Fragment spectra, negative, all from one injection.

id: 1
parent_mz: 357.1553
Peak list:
- 59.0139	1000 C2H3O2-
- 87.0091	516 C3H3O3-
- 143.0714	455 C7H11O3-
- 297.1642	348
Ion formula probably C17H25O8-. Confidence 0.63. The spectrum may be mixed. Observed at 18.1 min. Energy setting: 30.

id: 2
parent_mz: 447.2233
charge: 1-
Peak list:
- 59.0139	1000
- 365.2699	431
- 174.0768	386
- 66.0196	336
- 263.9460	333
Ion formula probably C21H35O10-. A better scan would help confirm this. Much of the strong signal is not assigned to this ion. The spectrum may be mixed. Observed at 18.1 min. Energy setting: 30.

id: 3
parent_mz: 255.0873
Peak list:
- 173.0461	1000 C7H9O5- (C5H6O lost)
- 135.8799	438
Ion formula probably C12H15O6-. A better scan would help confirm this. Confidence 0.84. The spectrum may be mixed. Observed at 18.1 min. Energy setting: 30.

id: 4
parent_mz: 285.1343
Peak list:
- 121.0296	1000 C7H5O2-
- 59.0140	971 C2H3O2-
- 133.9978	273
- 203.0340	268
- 221.8850	227
- 99.1307	213
Ion formula probably C14H21O6-. Confidence 0.55. The spectrum may be mixed. Observed at 18.1 min. Energy setting: 30.

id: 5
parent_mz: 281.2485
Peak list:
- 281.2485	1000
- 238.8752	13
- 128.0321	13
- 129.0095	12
Composition C18H33O2-; not identified further. May be an in-source fragment. Observed at 18.1 min. Energy setting: 30.

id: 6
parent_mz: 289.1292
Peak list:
- 59.0138	1000 C2H3O2-
- 228.9751	109
- 60.0172	101
- 97.0660	73 C6H9O-
- 289.1321	71 C13H21O7- precursor
- 53.9608	50
- 188.8221	49
- 69.0785	49
- 69.0971	43
Ion formula probably C13H21O7-. A better scan would help confirm this. Confidence 0.79. The spectrum may be mixed. Observed at 18.1 min. Energy setting: 30.

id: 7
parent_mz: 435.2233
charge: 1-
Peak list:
- 59.0141	1000 C2H3O2-
- 57.0347	856 C3H5O-
- 255.2332	803 C16H31O2-
- 97.0667	687 C6H9O-
- 354.2195	573
Ion formula probably C20H35O10-. A better scan would help confirm this. Confidence 0.79. The spectrum may be mixed. Observed at 18.1 min. Energy setting: 30.

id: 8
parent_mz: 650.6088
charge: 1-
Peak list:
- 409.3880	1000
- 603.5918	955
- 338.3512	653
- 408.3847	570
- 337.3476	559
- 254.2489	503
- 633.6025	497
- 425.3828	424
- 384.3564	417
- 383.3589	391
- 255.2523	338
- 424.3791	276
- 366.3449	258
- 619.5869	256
Composition C41H80NO4-; not identified further. Observed at 18.1 min. Energy setting: 30.

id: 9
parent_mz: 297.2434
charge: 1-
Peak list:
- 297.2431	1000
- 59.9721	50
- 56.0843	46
Ion formula probably C18H33O3-. A better scan would help confirm this. Observed at 18.1 min. Energy setting: 30.

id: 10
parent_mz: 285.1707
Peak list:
- 59.0138	1000 C2H3O2-
- 121.0297	695 C7H5O2-
- 214.8409	218
- 190.0233	206
- 54.0514	192
- 53.9985	182
Composition C15H25O5-; not identified further. A better scan would help confirm this. Confidence 0.96. The spectrum may be mixed. Observed at 18.1 min. Energy setting: 30.

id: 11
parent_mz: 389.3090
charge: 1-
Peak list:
- 59.0138	1000 C2H3O2-
- 87.0089	43 C3H3O3-
Ion formula probably C22H45O3S-. A better scan would help confirm this. Confidence 0.71. Observed at 18.1 min. Energy setting: 30.

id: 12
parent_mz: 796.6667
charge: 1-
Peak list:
- 145.0506	1000 C6H9O4-
- 87.0086	567 C3H3O3-
- 127.0398	293 C6H7O3-
- 778.4822	52
- 127.0299	49
- 144.9924	48
- 518.6872	43
- 281.2355	36
Ion formula probably C47H90NO8-. Another ion of the same compound would help confirm this. Confidence 0.63. Observed at 18.1 min. Energy setting: 30.

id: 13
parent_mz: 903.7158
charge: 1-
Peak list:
- 829.6796	1000 C47H94N2O7P- (C3H6O2 lost)
- 168.0430	440 C4H11NO4P-
- 830.6824	124
- 829.8828	29
- 829.4706	28
- 122.9849	26
- 281.2481	25
- 295.2650	23
Tentatively the lipid SM 43:1;O3 (C48H97N2O7P, [M+CH3COO]-). Confidence 0.68. Observed at 18.1 min. Energy setting: 30.

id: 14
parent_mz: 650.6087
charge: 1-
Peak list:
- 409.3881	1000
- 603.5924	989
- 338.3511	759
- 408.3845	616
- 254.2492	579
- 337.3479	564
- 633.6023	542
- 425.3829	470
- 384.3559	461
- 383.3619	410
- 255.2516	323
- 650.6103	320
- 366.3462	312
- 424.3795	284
Composition C41H80NO4-; not identified further. Observed at 18.1 min. Energy setting: 30.

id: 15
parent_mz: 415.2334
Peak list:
- 59.0139	1000 C2H3O2-
- 143.0714	278 C7H11O3-
- 340.8358	220
- 183.1023	216 C10H15O3-
Ion formula probably C21H35O8-. Confidence 0.86. The spectrum may be mixed. Observed at 18.1 min. Energy setting: 30.

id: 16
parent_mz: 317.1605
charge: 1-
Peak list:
- 59.0139	1000 C2H3O2-
- 99.0453	545 C5H7O2-
- 317.1604	318 C15H25O7- precursor
- 235.9738	254
- 87.0087	203 C3H3O3-
- 143.0726	188
- 194.0311	183
Ion formula probably C15H25O7-. Confidence 0.84. Observed at 18.1 min. Energy setting: 30.

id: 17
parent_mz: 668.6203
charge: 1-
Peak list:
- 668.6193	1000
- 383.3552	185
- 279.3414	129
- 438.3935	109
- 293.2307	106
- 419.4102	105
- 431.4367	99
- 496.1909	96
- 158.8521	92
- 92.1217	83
Composition C41H82NO5-; not identified further. A better scan would help confirm this. Observed at 18.1 min. Energy setting: 30.

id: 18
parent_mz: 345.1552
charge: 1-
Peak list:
- 59.0138	1000 C2H3O2-
- 87.0085	300 C3H3O3-
- 171.0862	264
- 309.9531	222
- 84.0782	217
- 114.1105	192
Ion formula probably C16H25O8-. Confidence 0.65. Observed at 18.1 min. Energy setting: 30.

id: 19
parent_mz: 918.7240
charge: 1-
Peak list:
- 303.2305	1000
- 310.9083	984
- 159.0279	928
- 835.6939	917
Ion formula probably C51H100NO12-. A better scan would help confirm this. Observed at 18.1 min. Energy setting: 30.

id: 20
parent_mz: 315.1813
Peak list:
- 59.0139	1000 C2H3O2-
- 315.1831	289 C16H27O6- precursor
- 87.0085	254 C3H3O3-
- 255.2359	196
- 99.0456	172 C5H7O2-
- 110.9539	172
Ion formula probably C16H27O6-. Confidence 0.66. The spectrum may be mixed. Observed at 18.1 min. Energy setting: 30.

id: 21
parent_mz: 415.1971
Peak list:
- 59.0138	1000 C2H3O2-
- 87.0091	313 C3H3O3-
- 200.8739	215
- 102.8745	197
- 143.0703	180
Ion formula probably C20H31O9-. Confidence 0.54. The spectrum may be mixed. Observed at 18.1 min. Energy setting: 30.

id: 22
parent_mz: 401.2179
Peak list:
- 59.0137	1000 C2H3O2-
- 57.0347	200 C3H5O-
- 176.9819	176
- 174.1671	157
Ion formula probably C20H33O8-. Confidence 0.89. The spectrum may be mixed. Observed at 18.1 min. Energy setting: 30.

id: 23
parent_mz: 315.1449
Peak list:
- 59.0137	1000 C2H3O2-
- 87.0090	353 C3H3O3-
- 287.9839	187
- 110.0718	180
- 197.7819	168
- 97.0663	153 C6H9O-
Ion formula probably C15H23O7-. A better scan would help confirm this. Confidence 0.90. Observed at 18.1 min. Energy setting: 30.

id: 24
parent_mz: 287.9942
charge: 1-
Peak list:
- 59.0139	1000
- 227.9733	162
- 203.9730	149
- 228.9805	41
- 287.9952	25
Losses from the precursor: C2H4O2 to 227.9733. Formula candidates: C8H8N3O5P2- (score 0.50, explains 94%). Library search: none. Observed at 18.1 min. Energy setting: 30.

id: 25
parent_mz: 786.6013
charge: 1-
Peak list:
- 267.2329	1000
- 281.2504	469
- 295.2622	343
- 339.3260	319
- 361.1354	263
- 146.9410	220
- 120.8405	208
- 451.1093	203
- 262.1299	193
Ion formula probably C44H85NO8P-. A better scan would help confirm this. Observed at 18.1 min. Energy setting: 30.

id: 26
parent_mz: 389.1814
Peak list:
- 59.0138	1000 C2H3O2-
- 295.3307	27
- 99.0083	25
- 109.8957	23
- 76.0526	23
- 250.0960	23
- 363.7127	22
Ion formula probably C18H29O9-. Confidence 0.74. The spectrum may be mixed. Observed at 18.1 min. Energy setting: 30.

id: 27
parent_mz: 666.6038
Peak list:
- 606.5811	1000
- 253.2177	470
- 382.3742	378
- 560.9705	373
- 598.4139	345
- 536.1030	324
Ion formula probably C41H80NO5-. Observed at 18.1 min. Energy setting: 30.

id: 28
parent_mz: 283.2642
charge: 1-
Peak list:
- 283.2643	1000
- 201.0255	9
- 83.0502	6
Ion formula probably C18H35O2-. A better scan would help confirm this. Observed at 18.1 min. Energy setting: 30.

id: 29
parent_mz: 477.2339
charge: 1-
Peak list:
- 59.0140	1000 C2H3O2-
- 185.7921	456
- 57.0344	403 C3H5O-
- 179.0866	347 C14H11-
- 131.0476	334
Ion formula probably C22H37O11-. A better scan would help confirm this. Confidence 0.83. The spectrum may be mixed. Observed at 18.1 min. Energy setting: 30.

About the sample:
Species: Caenorhabditis elegans
Mass spectrometer: Thermo Orbitrap ID-X Tribrid
Method: negative mode lipidomics, C18
Time: day 1 adult
Material: whole worms (day 1 adults)
Genotype: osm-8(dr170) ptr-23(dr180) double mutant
Medium: NGM plates with OP50, 51 mM NaCl
This injection: sample source: C.Elegans tissue
Title: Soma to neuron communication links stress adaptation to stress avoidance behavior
